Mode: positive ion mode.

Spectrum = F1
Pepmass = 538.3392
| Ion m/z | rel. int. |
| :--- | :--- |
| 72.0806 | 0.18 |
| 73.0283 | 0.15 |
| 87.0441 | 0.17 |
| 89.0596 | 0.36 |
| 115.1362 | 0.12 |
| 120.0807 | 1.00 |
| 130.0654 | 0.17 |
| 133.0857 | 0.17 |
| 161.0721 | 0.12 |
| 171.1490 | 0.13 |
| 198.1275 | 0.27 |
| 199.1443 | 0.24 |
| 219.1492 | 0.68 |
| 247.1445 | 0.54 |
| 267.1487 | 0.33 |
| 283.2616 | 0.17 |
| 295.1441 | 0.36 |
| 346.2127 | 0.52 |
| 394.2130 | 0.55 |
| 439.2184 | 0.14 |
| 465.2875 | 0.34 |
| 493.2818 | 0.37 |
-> Tentative composition C30H44N5O4+. Elutes at 122 s. CE 35.
Peaks:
72.0806: C4H10N+
73.0283: C3H5O2+
87.0441: C4H7O2+
120.0807: C8H10N+
130.0654: C9H8N+
171.1490: C9H19N2O+
198.1275: C14H16N+
199.1443: C10H19N2O2+
219.1492: C13H19N2O+
247.1445: C14H19N2O2+
267.1487: C17H19N2O+
295.1441: C18H19N2O2+
346.2127: C19H28N3O3+
394.2130: C23H28N3O3+
493.2818: C28H37N4O4+ loss of C2H7N

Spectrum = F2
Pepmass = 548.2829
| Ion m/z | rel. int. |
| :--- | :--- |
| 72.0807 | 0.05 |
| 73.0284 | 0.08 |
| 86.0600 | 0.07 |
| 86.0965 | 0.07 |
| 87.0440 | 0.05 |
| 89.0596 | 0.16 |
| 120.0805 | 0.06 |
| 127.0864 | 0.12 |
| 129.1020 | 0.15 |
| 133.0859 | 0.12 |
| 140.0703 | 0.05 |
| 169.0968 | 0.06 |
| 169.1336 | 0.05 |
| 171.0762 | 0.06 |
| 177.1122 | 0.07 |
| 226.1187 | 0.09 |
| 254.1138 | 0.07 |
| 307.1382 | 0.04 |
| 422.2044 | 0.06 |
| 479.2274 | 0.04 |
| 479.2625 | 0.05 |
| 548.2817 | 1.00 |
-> Fragments with one fitting formula: 171.0762 C7H11N2O3+, 169.1336 C9H17N2O+, 169.0968 C8H13N2O2+, 140.0703 C7H10NO2+, 129.1020 C6H13N2O+, 127.0864 C6H11N2O+, 120.0805 C8H10N+, 89.0596 C4H9O2+, 87.0440 C4H7O2+, 86.0965 C5H12N+, 86.0600 C4H8NO+, 73.0284 C3H5O2+, 72.0807 C4H10N+. Candidate ion formulas, none certain: C24H42N3O11+ (100% of fragment height). Elutes at 98 s. CE 35.

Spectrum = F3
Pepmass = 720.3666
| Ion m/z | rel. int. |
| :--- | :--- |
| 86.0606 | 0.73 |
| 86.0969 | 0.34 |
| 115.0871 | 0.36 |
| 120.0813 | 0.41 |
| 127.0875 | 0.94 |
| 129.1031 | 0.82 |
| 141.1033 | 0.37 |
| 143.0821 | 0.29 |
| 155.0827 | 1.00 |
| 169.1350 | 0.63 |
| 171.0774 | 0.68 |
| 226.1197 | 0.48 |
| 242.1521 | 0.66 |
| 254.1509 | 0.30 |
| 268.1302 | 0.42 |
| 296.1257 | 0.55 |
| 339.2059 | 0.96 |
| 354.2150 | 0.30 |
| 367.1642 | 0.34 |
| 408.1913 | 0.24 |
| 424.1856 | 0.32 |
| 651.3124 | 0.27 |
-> Fragments with one fitting formula: 115.0871 C5H11N2O+, 86.0969 C5H12N+, 86.0606 C4H8NO+. Elutes at 97 s. CE 35.

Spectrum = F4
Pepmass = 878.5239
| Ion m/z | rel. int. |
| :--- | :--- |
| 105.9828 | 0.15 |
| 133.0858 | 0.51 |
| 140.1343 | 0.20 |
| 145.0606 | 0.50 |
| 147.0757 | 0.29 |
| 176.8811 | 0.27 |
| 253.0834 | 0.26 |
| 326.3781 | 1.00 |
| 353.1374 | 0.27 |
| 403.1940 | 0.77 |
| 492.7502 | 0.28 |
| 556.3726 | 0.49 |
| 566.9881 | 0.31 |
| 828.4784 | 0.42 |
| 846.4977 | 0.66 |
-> Mass differences fit CH4O to 846.4977. Fragments with one fitting formula: 145.0606 C5H9N2O3+. Elutes at 134 s. CE 35.

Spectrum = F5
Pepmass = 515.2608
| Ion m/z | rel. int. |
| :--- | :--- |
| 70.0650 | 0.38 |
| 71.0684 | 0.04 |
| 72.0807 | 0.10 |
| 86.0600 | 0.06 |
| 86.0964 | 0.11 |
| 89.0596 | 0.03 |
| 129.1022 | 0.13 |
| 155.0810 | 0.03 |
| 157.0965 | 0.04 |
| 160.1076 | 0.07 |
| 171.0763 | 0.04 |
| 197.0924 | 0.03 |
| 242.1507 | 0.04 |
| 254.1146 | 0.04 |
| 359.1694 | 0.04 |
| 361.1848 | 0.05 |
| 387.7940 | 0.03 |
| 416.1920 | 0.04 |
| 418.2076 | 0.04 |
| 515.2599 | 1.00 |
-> Fragments with one fitting formula: 171.0763 C7H11N2O3+, 160.1076 C6H14N3O2+, 155.0810 C7H11N2O2+, 129.1022 C6H13N2O+, 89.0596 C4H9O2+, 86.0964 C5H12N+, 86.0600 C4H8NO+, 72.0807 C4H10N+, 70.0650 C4H8N+. Elutes at 101 s. CE 35.

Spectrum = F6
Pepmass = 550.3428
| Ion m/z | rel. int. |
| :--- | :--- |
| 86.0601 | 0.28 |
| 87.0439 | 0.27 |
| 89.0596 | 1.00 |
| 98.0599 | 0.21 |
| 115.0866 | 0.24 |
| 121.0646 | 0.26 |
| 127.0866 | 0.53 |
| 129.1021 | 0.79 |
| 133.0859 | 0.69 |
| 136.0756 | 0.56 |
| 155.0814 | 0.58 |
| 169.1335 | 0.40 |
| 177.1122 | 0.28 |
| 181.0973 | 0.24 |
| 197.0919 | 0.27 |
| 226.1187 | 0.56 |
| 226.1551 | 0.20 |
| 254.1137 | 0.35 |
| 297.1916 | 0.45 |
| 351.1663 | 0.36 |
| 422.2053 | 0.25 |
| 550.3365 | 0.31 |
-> Fragments with one fitting formula: 169.1335 C9H17N2O+, 155.0814 C7H11N2O2+, 136.0756 C8H10NO+, 129.1021 C6H13N2O+, 127.0866 C6H11N2O+, 121.0646 C8H9O+, 115.0866 C5H11N2O+, 98.0599 C5H8NO+, 89.0596 C4H9O2+, 87.0439 C4H7O2+, 86.0601 C4H8NO+. Elutes at 97 s. CE 35.

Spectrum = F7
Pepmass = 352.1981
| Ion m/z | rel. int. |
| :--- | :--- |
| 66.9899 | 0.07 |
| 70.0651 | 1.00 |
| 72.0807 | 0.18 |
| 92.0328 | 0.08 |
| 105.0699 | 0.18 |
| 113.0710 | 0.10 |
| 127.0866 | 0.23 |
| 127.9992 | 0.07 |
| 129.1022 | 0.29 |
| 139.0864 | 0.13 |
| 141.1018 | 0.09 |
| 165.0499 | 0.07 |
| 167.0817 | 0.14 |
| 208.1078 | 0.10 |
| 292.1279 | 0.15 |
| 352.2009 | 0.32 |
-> Fragments with one fitting formula: 167.0817 C8H11N2O2+, 141.1018 C7H13N2O+, 139.0864 C7H11N2O+, 129.1022 C6H13N2O+, 127.0866 C6H11N2O+, 113.0710 C5H9N2O+, 105.0699 C8H9+, 72.0807 C4H10N+, 70.0651 C4H8N+. Candidate ion formulas, none certain: C16H26N5O4+ (76% of fragment height). Elutes at 104 s. CE 35.

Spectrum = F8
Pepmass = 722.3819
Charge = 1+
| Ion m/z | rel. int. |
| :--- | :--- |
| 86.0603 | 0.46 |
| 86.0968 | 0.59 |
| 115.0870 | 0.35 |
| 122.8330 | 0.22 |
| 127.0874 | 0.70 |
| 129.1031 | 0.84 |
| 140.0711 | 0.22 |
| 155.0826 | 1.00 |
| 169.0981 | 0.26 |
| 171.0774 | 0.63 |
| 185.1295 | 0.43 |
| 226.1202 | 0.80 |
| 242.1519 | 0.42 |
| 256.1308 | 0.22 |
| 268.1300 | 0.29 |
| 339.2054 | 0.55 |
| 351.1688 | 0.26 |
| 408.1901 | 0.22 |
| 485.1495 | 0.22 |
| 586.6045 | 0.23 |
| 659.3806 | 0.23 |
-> Fragments with one fitting formula: 140.0711 C7H10NO2+, 115.0870 C5H11N2O+, 86.0968 C5H12N+, 86.0603 C4H8NO+. Elutes at 98 s. CE 35.

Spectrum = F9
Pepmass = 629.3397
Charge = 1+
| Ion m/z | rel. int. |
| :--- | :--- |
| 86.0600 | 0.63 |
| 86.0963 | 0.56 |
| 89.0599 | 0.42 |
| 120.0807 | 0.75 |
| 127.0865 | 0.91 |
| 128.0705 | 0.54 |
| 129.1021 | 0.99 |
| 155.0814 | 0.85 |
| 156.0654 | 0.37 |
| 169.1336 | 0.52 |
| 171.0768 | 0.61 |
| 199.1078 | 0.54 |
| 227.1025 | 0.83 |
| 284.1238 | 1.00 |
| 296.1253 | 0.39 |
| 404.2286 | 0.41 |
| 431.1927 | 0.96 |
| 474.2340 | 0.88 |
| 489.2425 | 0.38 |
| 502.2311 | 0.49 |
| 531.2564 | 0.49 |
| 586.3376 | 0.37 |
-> Fragments with one fitting formula: 171.0768 C7H11N2O3+, 169.1336 C9H17N2O+, 156.0654 C7H10NO3+, 155.0814 C7H11N2O2+, 129.1021 C6H13N2O+, 128.0705 C6H10NO2+, 127.0865 C6H11N2O+, 120.0807 C8H10N+, 89.0599 C4H9O2+, 86.0963 C5H12N+, 86.0600 C4H8NO+. Elutes at 101 s. CE 35.

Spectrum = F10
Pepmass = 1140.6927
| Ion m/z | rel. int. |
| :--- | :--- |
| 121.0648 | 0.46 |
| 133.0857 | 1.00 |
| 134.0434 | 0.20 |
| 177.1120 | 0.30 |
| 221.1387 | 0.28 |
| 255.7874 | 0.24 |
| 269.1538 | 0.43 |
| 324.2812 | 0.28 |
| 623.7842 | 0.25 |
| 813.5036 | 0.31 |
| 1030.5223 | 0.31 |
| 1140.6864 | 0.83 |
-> Fragments with one fitting formula: 121.0648 C8H9O+. Elutes at 104 s. CE 35.

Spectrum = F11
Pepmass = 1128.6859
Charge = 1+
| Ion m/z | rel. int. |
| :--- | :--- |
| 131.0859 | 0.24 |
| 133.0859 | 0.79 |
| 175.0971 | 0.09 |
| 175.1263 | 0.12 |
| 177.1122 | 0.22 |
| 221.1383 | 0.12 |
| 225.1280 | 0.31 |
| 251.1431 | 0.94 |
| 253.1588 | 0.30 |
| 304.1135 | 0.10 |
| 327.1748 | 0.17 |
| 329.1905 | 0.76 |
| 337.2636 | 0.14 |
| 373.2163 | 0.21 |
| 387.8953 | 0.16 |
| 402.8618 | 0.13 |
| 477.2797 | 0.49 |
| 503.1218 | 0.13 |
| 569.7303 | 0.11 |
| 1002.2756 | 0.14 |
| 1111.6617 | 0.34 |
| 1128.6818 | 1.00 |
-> Fragments with one fitting formula: 131.0859 C10H11+. Elutes at 118 s. CE 35.

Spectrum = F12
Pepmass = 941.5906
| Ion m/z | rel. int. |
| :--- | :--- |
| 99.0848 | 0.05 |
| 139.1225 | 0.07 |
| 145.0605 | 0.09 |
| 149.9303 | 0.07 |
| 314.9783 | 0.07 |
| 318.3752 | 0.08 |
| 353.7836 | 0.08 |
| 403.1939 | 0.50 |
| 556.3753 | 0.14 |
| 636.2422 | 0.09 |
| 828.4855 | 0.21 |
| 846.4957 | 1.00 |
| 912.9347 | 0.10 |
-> Fragments with one fitting formula: 145.0605 C5H9N2O3+, 139.1225 C8H15N2+. Elutes at 135 s. CE 35.

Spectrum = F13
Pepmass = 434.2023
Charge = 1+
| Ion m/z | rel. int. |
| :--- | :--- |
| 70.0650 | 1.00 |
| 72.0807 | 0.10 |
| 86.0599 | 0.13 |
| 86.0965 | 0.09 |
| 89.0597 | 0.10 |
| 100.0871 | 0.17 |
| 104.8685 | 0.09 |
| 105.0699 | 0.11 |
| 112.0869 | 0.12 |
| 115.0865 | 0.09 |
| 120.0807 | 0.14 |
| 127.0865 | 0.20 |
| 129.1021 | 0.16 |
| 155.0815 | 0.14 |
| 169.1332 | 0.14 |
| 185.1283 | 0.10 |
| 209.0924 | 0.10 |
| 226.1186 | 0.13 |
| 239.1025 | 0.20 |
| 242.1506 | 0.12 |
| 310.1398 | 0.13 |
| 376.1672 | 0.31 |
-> Fragments with one fitting formula: 169.1332 C9H17N2O+, 155.0815 C7H11N2O2+, 129.1021 C6H13N2O+, 127.0865 C6H11N2O+, 120.0807 C8H10N+, 115.0865 C5H11N2O+, 112.0869 C5H10N3+, 105.0699 C8H9+, 100.0871 C4H10N3+, 89.0597 C4H9O2+, 86.0965 C5H12N+, 86.0599 C4H8NO+, 72.0807 C4H10N+, 70.0650 C4H8N+. Elutes at 104 s. CE 35.

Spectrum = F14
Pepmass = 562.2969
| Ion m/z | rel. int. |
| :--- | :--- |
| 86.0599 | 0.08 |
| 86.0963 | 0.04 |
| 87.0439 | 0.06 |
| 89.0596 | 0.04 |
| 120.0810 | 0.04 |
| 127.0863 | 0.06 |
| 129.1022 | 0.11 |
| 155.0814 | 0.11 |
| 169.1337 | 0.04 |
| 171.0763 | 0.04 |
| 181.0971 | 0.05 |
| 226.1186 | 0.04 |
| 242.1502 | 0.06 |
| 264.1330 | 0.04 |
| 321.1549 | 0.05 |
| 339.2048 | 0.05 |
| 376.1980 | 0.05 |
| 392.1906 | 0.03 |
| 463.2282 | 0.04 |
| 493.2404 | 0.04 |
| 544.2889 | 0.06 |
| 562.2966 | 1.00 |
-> Fragments with one fitting formula: 171.0763 C7H11N2O3+, 169.1337 C9H17N2O+, 155.0814 C7H11N2O2+, 129.1022 C6H13N2O+, 127.0863 C6H11N2O+, 120.0810 C8H10N+, 89.0596 C4H9O2+, 87.0439 C4H7O2+, 86.0963 C5H12N+, 86.0599 C4H8NO+. Elutes at 100 s. CE 35.

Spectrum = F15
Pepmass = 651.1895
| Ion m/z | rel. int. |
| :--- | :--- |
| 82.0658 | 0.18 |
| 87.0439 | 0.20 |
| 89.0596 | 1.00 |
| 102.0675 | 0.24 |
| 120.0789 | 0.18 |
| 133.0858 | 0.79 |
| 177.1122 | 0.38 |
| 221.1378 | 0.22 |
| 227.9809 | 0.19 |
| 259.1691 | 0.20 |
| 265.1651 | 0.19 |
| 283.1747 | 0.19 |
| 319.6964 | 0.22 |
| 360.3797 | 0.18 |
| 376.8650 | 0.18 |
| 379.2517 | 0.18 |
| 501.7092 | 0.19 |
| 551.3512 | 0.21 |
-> Fragments with one fitting formula: 89.0596 C4H9O2+, 87.0439 C4H7O2+. Elutes at 136 s. CE 35.

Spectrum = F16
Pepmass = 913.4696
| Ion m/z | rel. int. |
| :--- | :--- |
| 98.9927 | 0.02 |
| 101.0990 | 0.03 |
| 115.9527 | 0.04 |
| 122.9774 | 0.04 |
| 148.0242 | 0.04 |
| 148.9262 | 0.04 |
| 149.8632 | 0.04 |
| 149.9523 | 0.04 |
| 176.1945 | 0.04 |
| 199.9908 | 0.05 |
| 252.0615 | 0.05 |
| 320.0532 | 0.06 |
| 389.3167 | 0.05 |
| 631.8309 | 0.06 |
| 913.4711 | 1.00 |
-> Tentative composition C48H74KO14+. This ion alone may not settle the call. Elutes at 112 s. CE 35.

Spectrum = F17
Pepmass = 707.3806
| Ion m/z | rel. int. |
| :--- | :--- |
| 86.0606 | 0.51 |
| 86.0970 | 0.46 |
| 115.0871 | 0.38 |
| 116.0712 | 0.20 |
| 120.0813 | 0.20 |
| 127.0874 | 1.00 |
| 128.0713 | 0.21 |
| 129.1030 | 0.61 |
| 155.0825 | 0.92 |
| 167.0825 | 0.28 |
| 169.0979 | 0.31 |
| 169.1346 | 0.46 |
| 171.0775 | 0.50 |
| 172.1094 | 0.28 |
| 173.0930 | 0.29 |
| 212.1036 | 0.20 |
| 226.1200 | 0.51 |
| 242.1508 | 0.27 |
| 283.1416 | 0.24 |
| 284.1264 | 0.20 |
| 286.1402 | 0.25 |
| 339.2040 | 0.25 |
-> Fragments with one fitting formula: 120.0813 C8H10N+, 115.0871 C5H11N2O+, 86.0606 C4H8NO+. Elutes at 98 s. CE 35.

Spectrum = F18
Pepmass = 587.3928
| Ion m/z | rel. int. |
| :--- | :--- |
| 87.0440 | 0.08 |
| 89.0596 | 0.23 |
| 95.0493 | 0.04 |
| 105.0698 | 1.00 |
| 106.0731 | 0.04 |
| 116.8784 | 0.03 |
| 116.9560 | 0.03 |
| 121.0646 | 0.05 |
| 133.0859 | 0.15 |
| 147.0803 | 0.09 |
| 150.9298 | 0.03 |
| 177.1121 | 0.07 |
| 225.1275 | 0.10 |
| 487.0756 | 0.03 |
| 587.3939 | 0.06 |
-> Fragments with one fitting formula: 105.0698 C8H9+, 89.0596 C4H9O2+, 87.0440 C4H7O2+. Candidate ion formulas, none certain: C33H56NaO7+ (79% of fragment height); C35H55O7+ (79% of fragment height). Elutes at 115 s. CE 35.

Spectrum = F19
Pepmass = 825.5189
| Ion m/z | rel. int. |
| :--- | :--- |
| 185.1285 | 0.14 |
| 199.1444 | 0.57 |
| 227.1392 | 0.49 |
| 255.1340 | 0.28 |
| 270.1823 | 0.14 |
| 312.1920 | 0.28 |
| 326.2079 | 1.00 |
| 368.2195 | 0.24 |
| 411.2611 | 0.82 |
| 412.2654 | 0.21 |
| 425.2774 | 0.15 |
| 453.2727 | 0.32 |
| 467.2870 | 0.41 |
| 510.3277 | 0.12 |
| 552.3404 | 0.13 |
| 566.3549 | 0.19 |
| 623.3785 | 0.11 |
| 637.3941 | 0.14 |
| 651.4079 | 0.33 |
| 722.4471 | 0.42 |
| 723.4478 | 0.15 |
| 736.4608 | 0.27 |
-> No annotation. The spectrum may be mixed. Elutes at 108 s. CE 35.

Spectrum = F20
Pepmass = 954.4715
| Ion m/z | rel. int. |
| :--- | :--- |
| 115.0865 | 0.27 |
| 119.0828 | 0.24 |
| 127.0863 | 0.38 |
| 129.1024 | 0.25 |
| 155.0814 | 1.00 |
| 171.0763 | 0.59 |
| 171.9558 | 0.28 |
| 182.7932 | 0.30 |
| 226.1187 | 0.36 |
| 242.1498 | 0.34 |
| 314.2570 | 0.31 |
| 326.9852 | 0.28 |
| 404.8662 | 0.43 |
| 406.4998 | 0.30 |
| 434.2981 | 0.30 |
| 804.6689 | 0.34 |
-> Fragments with one fitting formula: 171.0763 C7H11N2O3+, 155.0814 C7H11N2O2+, 129.1024 C6H13N2O+, 127.0863 C6H11N2O+, 115.0865 C5H11N2O+. Elutes at 96 s. CE 35.

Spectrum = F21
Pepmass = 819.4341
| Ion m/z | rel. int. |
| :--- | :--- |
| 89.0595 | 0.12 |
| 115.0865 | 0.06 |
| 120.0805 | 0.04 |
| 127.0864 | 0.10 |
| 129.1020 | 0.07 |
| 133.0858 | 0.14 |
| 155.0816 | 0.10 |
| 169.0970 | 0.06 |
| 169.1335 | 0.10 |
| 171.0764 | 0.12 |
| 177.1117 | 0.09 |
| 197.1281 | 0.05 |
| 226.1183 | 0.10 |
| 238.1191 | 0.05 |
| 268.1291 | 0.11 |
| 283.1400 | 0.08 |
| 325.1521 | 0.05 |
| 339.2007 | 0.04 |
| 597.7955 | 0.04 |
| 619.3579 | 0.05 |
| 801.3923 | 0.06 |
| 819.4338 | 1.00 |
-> Fragments with one fitting formula: 171.0764 C7H11N2O3+, 169.1335 C9H17N2O+, 169.0970 C8H13N2O2+, 155.0816 C7H11N2O2+, 129.1020 C6H13N2O+, 127.0864 C6H11N2O+, 120.0805 C8H10N+, 115.0865 C5H11N2O+, 89.0595 C4H9O2+. Elutes at 96 s. CE 35.

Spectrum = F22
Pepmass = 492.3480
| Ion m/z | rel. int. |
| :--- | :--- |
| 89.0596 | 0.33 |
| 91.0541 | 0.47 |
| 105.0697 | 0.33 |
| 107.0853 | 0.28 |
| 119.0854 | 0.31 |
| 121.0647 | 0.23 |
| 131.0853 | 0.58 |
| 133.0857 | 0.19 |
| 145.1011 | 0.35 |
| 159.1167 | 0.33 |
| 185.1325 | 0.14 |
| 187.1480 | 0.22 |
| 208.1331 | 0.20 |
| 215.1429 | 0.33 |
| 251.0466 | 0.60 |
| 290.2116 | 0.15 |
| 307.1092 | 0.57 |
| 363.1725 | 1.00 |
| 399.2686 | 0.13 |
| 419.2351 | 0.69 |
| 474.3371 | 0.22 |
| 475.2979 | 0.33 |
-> Tentative composition C32H46NO3+. This ion alone may not settle the call. Elutes at 132 s. CE 35.
Peaks:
91.0541: C7H7+
105.0697: C8H9+
107.0853: C8H11+
119.0854: C9H11+
121.0647: C8H9O+
131.0853: C10H11+
145.1011: C11H13+
159.1167: C12H15+
185.1325: C14H17+
187.1480: C14H19+
208.1331: C12H18NO2+
215.1429: C15H19O+
290.2116: C18H28NO2+
399.2686: C29H35O+ loss of C3H11NO2
474.3371: C32H44NO2+ loss of H2O

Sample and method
Source: Homo sapiens
MS platform: Obitrap ID-X Tribrid
This injection: method: reversed-phase C18, positive ESI, lipidomics; decomposition stage: Skeletonised; time: 834 days post-mortem; clinical group: deceased body donor; material: tibial bone
Project: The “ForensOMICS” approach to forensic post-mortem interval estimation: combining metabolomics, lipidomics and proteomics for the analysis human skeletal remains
